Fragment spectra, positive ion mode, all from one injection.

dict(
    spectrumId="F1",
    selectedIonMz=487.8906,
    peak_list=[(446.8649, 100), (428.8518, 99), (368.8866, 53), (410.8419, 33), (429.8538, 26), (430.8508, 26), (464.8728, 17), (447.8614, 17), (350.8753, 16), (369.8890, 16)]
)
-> Likely inorganic or metal-containing ion. RT 2.1 min.

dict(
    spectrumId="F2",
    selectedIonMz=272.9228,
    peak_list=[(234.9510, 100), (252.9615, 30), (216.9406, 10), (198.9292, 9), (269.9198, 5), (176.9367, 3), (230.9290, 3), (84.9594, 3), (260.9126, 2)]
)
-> Likely inorganic or metal-containing ion. RT 2.2 min.

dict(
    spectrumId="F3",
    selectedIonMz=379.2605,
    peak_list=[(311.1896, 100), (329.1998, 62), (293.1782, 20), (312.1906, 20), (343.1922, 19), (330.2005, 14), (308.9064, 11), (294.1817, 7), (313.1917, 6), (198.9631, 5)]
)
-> Tentative formulas, best first: C21H35N2O4+ (51% of fragment height). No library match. RT 7.8 min.

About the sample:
Species: Mus musculus
Mass spectrometer: impact
Preparation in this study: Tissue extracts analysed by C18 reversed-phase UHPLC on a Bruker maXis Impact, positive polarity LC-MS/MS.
Sample metadata: treatment: GBS colonization; material: uterus; method: C18 RP-UHPLC positive maXis Impact
Accession: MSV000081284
